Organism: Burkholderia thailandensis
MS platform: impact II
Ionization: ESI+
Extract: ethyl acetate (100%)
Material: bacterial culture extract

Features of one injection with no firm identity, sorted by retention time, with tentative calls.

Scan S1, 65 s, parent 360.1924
70.0647/993 = C4H8N+,71.0679/43,86.0964/102 = C5H12N+,116.0704/476 = C5H10NO2+,117.0743/25,120.0808/586 = C8H10N+,121.0838/44,199.1805/32,213.1237/207 = C10H17N2O3+,217.1338/626 = C13H17N2O+,218.1370/83,227.1758/32,245.1288/999 = C14H17N2O2+,246.1320/152,247.1308/20,263.1389/138 = C14H19N2O3+,264.1413/27,360.1921/378 = C19H26N3O4+ precursor
-> Likely Phe-Pro-Pro, NC(Cc1ccccc1)C(=O)N1CCCC1C(=O)N1CCCC1C(=O)O or a close isomer (C19H25N3O4, [M+H]+). Likely class: Polypeptides.
Possible structures for C19H25N3O4 [M+H]+ (probability): Phe-Pro-Pro, NC(Cc1ccccc1)C(=O)N1CCCC1C(=O)N1CCCC1C(=O)O: 75%; none of these: 25%

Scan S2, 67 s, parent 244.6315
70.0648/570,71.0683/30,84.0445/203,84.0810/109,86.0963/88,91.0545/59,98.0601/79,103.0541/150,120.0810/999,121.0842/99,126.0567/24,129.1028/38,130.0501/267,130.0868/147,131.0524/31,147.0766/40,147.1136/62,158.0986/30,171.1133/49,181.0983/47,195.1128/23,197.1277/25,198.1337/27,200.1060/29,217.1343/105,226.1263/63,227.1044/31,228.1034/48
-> No confident formula. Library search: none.

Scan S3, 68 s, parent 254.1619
70.0649/119 = C4H8N+,84.0808/37 = C5H10N+,98.0601/196 = C5H8NO+,122.0964/35 = C8H12N+,125.0709/271 = C6H9N2O+,154.0740/37,167.1177/320 = C9H15N2O+,168.1211/35,194.1291/59 = C10H16N3O+,195.1132/835 = C10H15N2O2+,196.1161/108,237.1345/37 = C11H17N4O2+,254.1615/999 = C11H20N5O2+ precursor
-> Tentatively Verpacamide A, NC(N)=NCCCC1NC(=O)C2CCCN2C1=O or a related isomer (C11H19N5O2, [M+H]+). Likely class: Carboxylic acids and derivatives.
Possible structures for C11H19N5O2 [M+H]+ (probability): Verpacamide A, NC(N)=NCCCC1NC(=O)C2CCCN2C1=O: 68%; none of these: 32%

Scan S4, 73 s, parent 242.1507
70.0647/469 = C4H8N+,84.0441/530 = C4H6NO+,84.0807/163 = C5H10N+,86.0963/620 = C5H12N+,98.0601/61 = C5H8NO+,103.0545/120 = C8H7+,110.0711/54 = C5H8N3+,120.0807/801 = C8H10N+,121.0828/54,129.1016/81 = C6H13N2O+,130.0499/209 = C5H8NO3+,130.0861/228 = C6H12NO2+,147.1114/83,171.1125/70 = C8H15N2O2+,197.1286/628 = C10H17N2O2+,198.1307/68,217.1329/118,225.1239/999 = C11H17N2O3+,226.1247/128,228.1043/44
-> Tentatively CC(C)CC1NC(=O)C(CCC(N)=O)NC1=O or a related isomer (C11H19N3O3, [M+H]+). Likely class: Carboxylic acids and derivatives.
Possible structures for C11H19N3O3 [M+H]+ (probability): CC(C)CC1NC(=O)C(CCC(N)=O)NC1=O: 56%; 3-(5-butan-2-yl-3,6-dioxopiperazin-2-yl)propanamide, CCC(C)C1NC(=O)C(CCC(N)=O)NC1=O (in silico): 3%; none of these: 41%

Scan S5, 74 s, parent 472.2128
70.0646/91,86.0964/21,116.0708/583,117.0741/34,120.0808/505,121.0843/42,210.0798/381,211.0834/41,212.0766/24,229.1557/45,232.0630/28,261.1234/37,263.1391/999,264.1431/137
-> Fragments with one fitting formula: 120.0808 C8H10N+, 116.0708 C5H10NO2+, 70.0646 C4H8N+. Often a marker: 120.0808 (phenylalanine immonium); isomers are possible. No confident formula. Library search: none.

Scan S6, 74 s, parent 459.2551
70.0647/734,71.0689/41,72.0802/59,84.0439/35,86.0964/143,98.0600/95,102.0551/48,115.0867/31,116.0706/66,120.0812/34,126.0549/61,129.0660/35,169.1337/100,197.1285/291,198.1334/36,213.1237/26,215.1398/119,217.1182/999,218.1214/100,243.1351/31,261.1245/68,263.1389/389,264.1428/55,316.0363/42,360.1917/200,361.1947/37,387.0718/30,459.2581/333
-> Fragments with one fitting formula: 116.0706 C5H10NO2+, 86.0964 C5H12N+, 72.0802 C4H10N+, 70.0647 C4H8N+. Often a marker: 70.0647 (proline immonium); isomers are possible. No confident formula. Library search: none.

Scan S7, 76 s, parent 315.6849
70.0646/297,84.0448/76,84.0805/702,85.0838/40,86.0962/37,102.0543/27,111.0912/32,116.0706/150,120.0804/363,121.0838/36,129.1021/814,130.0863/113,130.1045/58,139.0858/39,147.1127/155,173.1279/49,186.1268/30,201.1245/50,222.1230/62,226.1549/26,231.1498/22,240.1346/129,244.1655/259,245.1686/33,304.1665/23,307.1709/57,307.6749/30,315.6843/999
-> Fragments with one fitting formula: 84.0805 C5H10N+, 84.0448 C4H6NO+, 70.0646 C4H8N+. Often a marker: 84.0805 (lysine or pipecolate immonium), 70.0646 (proline immonium); isomers are possible. No confident formula. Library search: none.

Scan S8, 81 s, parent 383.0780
104.0262/82 = C4H7ClN+,127.0868/33 = C6H11N2O+,137.0236/43 = C7H5O3+,139.0869/33 = C7H11N2O+,140.0031/50 = C4H8Cl2N+,150.0553/40 = C8H8NO2+,155.0340/49 = C7H7O4+,155.0817/24,166.0500/31,204.0659/30,222.0766/36 = C11H12NO4+,240.0428/38 = C11H11ClNO3+,258.0531/28,276.0195/77 = C11H12Cl2NO3+,278.0164/36,286.0481/23,294.0300/159 = C11H14Cl2NO4+,296.0271/62,312.0405/785 = C11H16Cl2NO5+ (piece *NC1C2C(=C(O)CC(O)C2O)C(=O)OC1(C)C(Cl)Cl),313.0438/89,314.0377/299,315.0420/27,322.0246/85 = C12H14Cl2NO5+,324.0223/33,365.0669/185 = C14H19Cl2N2O5+,366.0583/54,367.0635/60,383.0774/999 = C14H21Cl2N2O6+ precursor
-> Likely Bactobolin, CC(N)C(=O)NC1C2C(=C(O)CC(O)C2O)C(=O)OC1(C)C(Cl)Cl (C14H20Cl2N2O6, [M+H]+). Likely class: Benzopyrans.
Possible structures for C14H20Cl2N2O6 [M+H]+ (probability): Bactobolin, CC(N)C(=O)NC1C2C(=C(O)CC(O)C2O)C(=O)OC1(C)C(Cl)Cl: 71%; CC(N)C(=O)NC1C2C(=O)C(=O)C(O)C(O)C2COC1(C)C(Cl)Cl: 3%; none of these: 26%

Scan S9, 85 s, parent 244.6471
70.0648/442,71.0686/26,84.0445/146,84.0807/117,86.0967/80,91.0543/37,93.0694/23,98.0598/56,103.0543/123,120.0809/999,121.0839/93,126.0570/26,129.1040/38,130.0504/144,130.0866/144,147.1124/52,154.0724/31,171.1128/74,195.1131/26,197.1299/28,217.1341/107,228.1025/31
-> No confident formula. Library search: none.

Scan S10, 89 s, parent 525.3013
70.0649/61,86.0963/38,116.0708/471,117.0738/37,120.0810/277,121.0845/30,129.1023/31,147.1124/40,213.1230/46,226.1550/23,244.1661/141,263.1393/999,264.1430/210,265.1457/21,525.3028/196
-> Fragments with one fitting formula: 120.0810 C8H10N+, 116.0708 C5H10NO2+, 70.0649 C4H8N+. Often a marker: 120.0810 (phenylalanine immonium); isomers are possible. Tentative formulas, best first: C27H45N2O6S+, score 0.20. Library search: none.

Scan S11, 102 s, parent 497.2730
70.0646/343 = C4H8N+,86.0963/36,127.0863/429 = C6H11N2O+,128.0896/30,133.0606/73 = C4H9N2O3+,155.0813/342 = C7H11N2O2+,156.0846/25,213.0867/112 = C9H13N2O4+,230.1132/999 = C9H16N3O4+,231.1161/99,250.1550/20,268.1648/31,497.2703/365 = C22H37N6O7+ precursor
-> Tentatively CCC(C)C(NC(=O)C1CCCN1C(=O)CN)C(=O)N1CCCC1C(=O)NC(CC(N)=O)C(=O)O or a related isomer (C22H36N6O7, [M+H]+). Likely class: Polypeptides.
Possible structures for C22H36N6O7 [M+H]+ (probability): CCC(C)C(NC(=O)C1CCCN1C(=O)CN)C(=O)N1CCCC1C(=O)NC(CC(N)=O)C(=O)O: 30%; CC(C)CC(NC(=O)C1CCCN1C(=O)CN)C(=O)N1CCCC1C(=O)NC(CC(N)=O)C(=O)O (in silico): 10%; none of these: 60%

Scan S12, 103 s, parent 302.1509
70.0646/888 = C4H8N+,71.0676/58,114.0541/25,116.0696/24,125.0700/23,130.0648/73 = C9H8N+,132.0807/122 = C9H10N+,142.0650/27,144.0809/48 = C10H10N+,146.0597/84 = C9H8NO+,159.0914/240 = C10H11N2+,160.0945/23,170.0597/51 = C11H8NO+,188.0703/201 = C11H10NO2+,189.0739/22,195.0925/70 = C13H11N2+,205.0971/144 = C11H13N2O2+,285.1236/125 = C16H17N2O3+,286.1248/23,302.1494/999 = C16H20N3O3+ precursor
-> Tentatively prolyltryptophan, O=C(O)C(Cc1c[nH]c2ccccc12)NC(=O)C1CCCN1 or a related isomer (C16H19N3O3, [M+H]+). Likely class: Carboxylic acids and derivatives.
Possible structures for C16H19N3O3 [M+H]+ (probability): prolyltryptophan, O=C(O)C(Cc1c[nH]c2ccccc12)NC(=O)C1CCCN1: 68%; none of these: 32%

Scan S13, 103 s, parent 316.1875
70.0648/131 = C4H8N+,84.0800/37,86.0962/325 = C5H12N+,87.0552/40 = C3H7N2O+,116.0703/999 = C5H10NO2+,117.0730/57,128.1071/60 = C7H14NO+,130.0654/52 = C9H8N+,173.1286/529 = C8H17N2O2+,201.1231/237 = C9H17N2O3+
-> Likely formula C14H25N3O5 ([M+H]+, ion C14H26N3O5+). Likely class: Carboxylic acids and derivatives.
Possible structures for C14H25N3O5 [M+H]+ (probability): Ser-Ile-Pro, CCC(C)C(NC(=O)C(N)CO)C(=O)N1CCCC1C(=O)O: 22%; Ser-Leu-Pro, CC(C)CC(NC(=O)C(N)CO)C(=O)N1CCCC1C(=O)O: 17%; none of these: 61%

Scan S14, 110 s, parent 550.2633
70.0644/23,86.0963/30,110.0710/70 = C5H8N3+,116.0703/82 = C5H10NO2+,165.0774/21,189.0768/31,190.0609/69 = C9H8N3O2+,193.0722/58,213.1237/24,217.0724/107,218.0585/31,235.0825/999,236.0855/125,277.0935/21,287.0775/22,292.1039/25,294.1195/181,295.1235/21,304.1036/791,305.1064/115,322.1144/432 = C13H16N5O5+,323.1178/58,389.1932/53,407.2032/41 = C18H27N6O5+,417.1878/44 = C19H25N6O5+,435.1982/125 = C19H27N6O6+,436.2007/31,550.2603/710 = C24H36N7O8+ precursor
-> Likely formula C24H35N7O8 ([M+H]+, ion C24H36N7O8+). Likely class: Polypeptides.

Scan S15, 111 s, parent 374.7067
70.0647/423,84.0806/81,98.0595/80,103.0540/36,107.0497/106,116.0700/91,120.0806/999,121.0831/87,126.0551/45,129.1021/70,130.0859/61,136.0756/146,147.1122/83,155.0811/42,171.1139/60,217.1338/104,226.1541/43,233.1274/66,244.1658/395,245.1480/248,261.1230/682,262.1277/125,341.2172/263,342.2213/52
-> Fragments with one fitting formula: 147.1122 C6H15N2O2+, 120.0806 C8H10N+, 116.0700 C5H10NO2+, 84.0806 C5H10N+, 70.0647 C4H8N+. Often a marker: 120.0806 (phenylalanine immonium), 70.0647 (proline immonium); isomers are possible. No confident formula. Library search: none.

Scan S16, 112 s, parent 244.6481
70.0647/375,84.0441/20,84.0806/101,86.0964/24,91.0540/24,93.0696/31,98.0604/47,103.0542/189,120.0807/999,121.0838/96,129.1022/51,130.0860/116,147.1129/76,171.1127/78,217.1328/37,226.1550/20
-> No confident formula. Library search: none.

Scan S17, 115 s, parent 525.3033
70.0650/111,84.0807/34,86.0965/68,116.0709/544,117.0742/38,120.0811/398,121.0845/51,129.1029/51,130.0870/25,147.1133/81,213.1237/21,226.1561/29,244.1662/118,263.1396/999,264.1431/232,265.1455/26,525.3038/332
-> Fragments with one fitting formula: 120.0811 C8H10N+, 116.0709 C5H10NO2+, 86.0965 C5H12N+, 70.0650 C4H8N+. Often a marker: 120.0811 (phenylalanine immonium); isomers are possible. Tentative formulas, best first: C27H45N2O6S+, score 0.10. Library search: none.

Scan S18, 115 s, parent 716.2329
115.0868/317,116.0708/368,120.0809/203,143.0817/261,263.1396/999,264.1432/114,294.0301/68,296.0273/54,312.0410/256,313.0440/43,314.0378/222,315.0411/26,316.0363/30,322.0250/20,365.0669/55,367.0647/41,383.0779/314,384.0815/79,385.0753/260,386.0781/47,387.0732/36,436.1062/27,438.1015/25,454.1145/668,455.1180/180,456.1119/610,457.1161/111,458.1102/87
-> Fragments with one fitting formula: 120.0809 C8H10N+, 116.0708 C5H10NO2+, 115.0868 C5H11N2O+. Often a marker: 120.0809 (phenylalanine immonium); isomers are possible. No confident formula. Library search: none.

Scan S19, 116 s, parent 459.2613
70.0649/901 = C4H8N+,72.0808/106 = C4H10N+,98.0605/156 = C5H8NO+,115.0866/526 = C5H11N2O+,116.0897/101,126.0553/143 = C6H8NO2+,143.0818/515 = C6H11N2O2+,144.0849/106,169.1340/293 = C9H17N2O+,197.1288/721 = C10H17N2O2+,198.1325/82,261.1239/166 = C14H17N2O3+,263.1400/937 = C14H19N2O3+,264.1439/119,280.0138/81,298.0245/288,314.0382/173,315.0411/239,316.0356/999,317.0399/139,360.1927/514 = C19H26N3O4+,361.1967/102,386.0782/206,387.0730/703,388.0767/111,440.1017/165,457.1159/272,459.2609/854 = C24H35N4O5+ precursor
-> Likely formula C24H34N4O5 ([M+H]+, ion C24H35N4O5+). Likely class: Polypeptides.
Possible structures for C24H34N4O5 [M+H]+ (probability): CC(C)C(N)C(=O)N1CCCC1C(=O)N1CCCC1C(=O)NC(Cc1ccccc1)C(=O)O (in silico): 18%; none of these: 82%
